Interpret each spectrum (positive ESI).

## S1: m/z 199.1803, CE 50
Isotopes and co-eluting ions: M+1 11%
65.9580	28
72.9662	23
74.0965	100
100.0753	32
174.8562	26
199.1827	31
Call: Likely formula C11H22N2O ([M+H]+, ion C11H23N2O+). Retention time: 1064 s.
Peaks: m/z 100.0753 C5H10NO+ (C6H13N lost); m/z 74.0965 C4H12N+
Candidates for C11H22N2O [M+H]+, with the chance of each: 3-cyclohexyl-1,1-diethylurea, CCN(CC)C(=O)NC1CCCCC1, p=0.37; other, p=0.63

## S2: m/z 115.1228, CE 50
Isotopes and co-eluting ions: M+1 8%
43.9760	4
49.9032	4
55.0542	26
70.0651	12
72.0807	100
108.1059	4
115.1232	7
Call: Likely formula C6H14N2 ([M+H]+, ion C6H15N2+). Retention time: 1061 s.
Peaks: m/z 115.1232 C6H15N2+ (precursor); m/z 72.0807 C4H10N+ (C2H5N lost); m/z 70.0651 C4H8N+ (C2H7N lost); m/z 55.0542 C4H7+ (C2H8N2 lost)
Candidates for C6H14N2 [M+H]+, with the chance of each: 2,4,5-trimethylimidazolidine, CC1NC(C)C(C)N1, p=0.05; 2-methyl-1,3-diazepane, CC1NCCCCN1, p=0.04; N'-ethenylbutane-1,4-diamine, C=CNCCCCN, p=0.04; 2-(aziridin-1-yl)-2-methylpropan-1-amine, CC(C)(CN)N1CC1, p=0.03; other, p=0.84

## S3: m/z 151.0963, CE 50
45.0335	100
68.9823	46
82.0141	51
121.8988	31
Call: Composition C6H15O4+; not identified further. Some main peaks are unassigned, so the spectrum may be mixed. The spectrum may be mixed. Retention time: 1061 s.

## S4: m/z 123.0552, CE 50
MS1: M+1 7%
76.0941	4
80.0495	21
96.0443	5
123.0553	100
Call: Likely formula C6H6N2O ([M+H]+, ion C6H7N2O+). Retention time: 1064 s.
Peaks: m/z 123.0553 C6H7N2O+ (precursor); m/z 96.0443 C5H6NO+ (HCN lost); m/z 80.0495 C5H6N+ (HNCO lost)
Candidates for C6H6N2O [M+H]+, with the chance of each: Nicotinamide, NC(=O)c1cccnc1, p=0.49; Isonicotinamide, NC(=O)c1ccncc1, p=0.14; other, p=0.37

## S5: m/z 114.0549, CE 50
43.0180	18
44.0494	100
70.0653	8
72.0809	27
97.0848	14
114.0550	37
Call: Composition C5H8NO2+; not identified further. The spectrum may be mixed. Retention time: 1064 s.
Peaks: m/z 114.0550 C5H8NO2+ (precursor); m/z 70.0653 C4H8N+ (CO2 lost); m/z 44.0494 C2H6N+ (C3H2O2 lost); m/z 43.0180 C2H3O+ (C3H5NO lost)
Candidates, with the chance of each: N-acetylalanine, CC(=O)NC(C)C(=O)O as [M+H-H2O]+, p=0.27; 1-methylpyrrole-2,4-diol, Cn1cc(O)cc1O as [M+H]+, p=0.04; other, p=0.69

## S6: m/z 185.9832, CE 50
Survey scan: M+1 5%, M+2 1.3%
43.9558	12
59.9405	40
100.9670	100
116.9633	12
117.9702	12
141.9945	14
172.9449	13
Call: Likely inorganic or metal-containing ion. Retention time: 1065 s.

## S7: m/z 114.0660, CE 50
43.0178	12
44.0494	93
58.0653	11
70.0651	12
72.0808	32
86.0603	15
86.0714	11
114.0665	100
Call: Likely Creatinine, CN1CC(=O)NC1=N (C4H7N3O, [M+H]+). The spectrum may be mixed. Retention time: 1062 s.
Peaks: m/z 114.0665 C4H8N3O+ (precursor); m/z 86.0714 C3H8N3+ (CO lost); m/z 58.0653 C3H8N+ (CN2O lost); m/z 44.0494 C2H6N+ (C2H2N2O lost); m/z 43.0178 C2H3O+ (C2H5N3 lost)
Candidates for C4H7N3O [M+H]+, with the chance of each: Creatinine, CN1CC(=O)NC1=N, p=0.87; other, p=0.13

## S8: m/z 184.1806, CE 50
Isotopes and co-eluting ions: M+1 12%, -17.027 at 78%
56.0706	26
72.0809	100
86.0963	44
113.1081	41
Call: Likely formula C10H21N3 ([M+H]+, ion C10H22N3+). Retention time: 1063 s.
Peaks: m/z 113.1081 C6H13N2+ (C4H9N lost); m/z 86.0963 C5H12N+ (C5H10N2 lost); m/z 72.0809 C4H10N+

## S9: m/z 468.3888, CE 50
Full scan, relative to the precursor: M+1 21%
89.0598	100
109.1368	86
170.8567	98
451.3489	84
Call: Best ion formula, uncertain: C24H54NO7+. Some main peaks are unassigned, so the spectrum may be mixed. Retention time: 1061 s.

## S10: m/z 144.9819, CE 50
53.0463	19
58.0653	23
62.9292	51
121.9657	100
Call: Likely inorganic or metal-containing ion. The spectrum may be mixed. Retention time: 1063 s.

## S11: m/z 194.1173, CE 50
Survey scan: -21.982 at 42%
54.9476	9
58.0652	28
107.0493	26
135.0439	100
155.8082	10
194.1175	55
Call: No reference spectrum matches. No formula scored well. Precursor loses C3H9N to 135.0439. Retention time: 1063 s.

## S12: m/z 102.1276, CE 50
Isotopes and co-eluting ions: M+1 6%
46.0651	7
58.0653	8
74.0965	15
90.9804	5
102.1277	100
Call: Likely Triethylamine, CCN(CC)CC (C6H15N, [M+H]+). Retention time: 1063 s.
Peaks: m/z 102.1277 C6H16N+ (precursor); m/z 74.0965 C4H12N+ (C2H4 lost); m/z 58.0653 C3H8N+ (C3H8 lost); m/z 46.0651 C2H8N+ (C4H8 lost)
Candidates for C6H15N [M+H]+, with the chance of each: Triethylamine, CCN(CC)CC, p=0.71; other, p=0.29

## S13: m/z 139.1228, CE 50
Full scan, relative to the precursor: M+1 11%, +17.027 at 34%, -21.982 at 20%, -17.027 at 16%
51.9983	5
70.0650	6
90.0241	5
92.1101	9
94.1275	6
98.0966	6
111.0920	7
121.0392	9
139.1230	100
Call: Composition C8H15N2+; not identified further. Retention time: 1062 s.

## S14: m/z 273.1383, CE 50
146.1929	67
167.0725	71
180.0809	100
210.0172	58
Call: Likely formula C19H16N2 ([M+H]+, ion C19H17N2+). A better scan would help confirm this. The spectrum may be mixed. Retention time: 1062 s.
Peaks: m/z 180.0809 C13H10N+ (C6H7N lost); m/z 167.0725 C12H9N+•
Candidates for C19H16N2 [M+H]+, with the chance of each: 9-(2-pyridin-2-ylethyl)carbazole, c1ccc(CCn2c3ccccc3c3ccccc32)nc1, p=0.27; 9-(2-pyridin-4-ylethyl)carbazole, c1ccc2c(c1)c1ccccc1n2CCc1ccncc1, p=0.16; 3-(carbazol-9-ylmethyl)aniline, Nc1cccc(Cn2c3ccccc3c3ccccc32)c1, p=0.05; other, p=0.52

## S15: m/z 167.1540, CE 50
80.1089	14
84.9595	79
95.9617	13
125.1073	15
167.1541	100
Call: Best ion formula, uncertain: C10H19N2+. A better scan would help confirm this. The spectrum may be mixed. Retention time: 1062 s.

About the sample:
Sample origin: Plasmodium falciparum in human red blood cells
Instrument: Thermo Orbitrap Exploris 240
Health: infected
Material: red blood cells
Dose: 41 µM
Time: 8 h
Strain: PfD7-GFP
Sample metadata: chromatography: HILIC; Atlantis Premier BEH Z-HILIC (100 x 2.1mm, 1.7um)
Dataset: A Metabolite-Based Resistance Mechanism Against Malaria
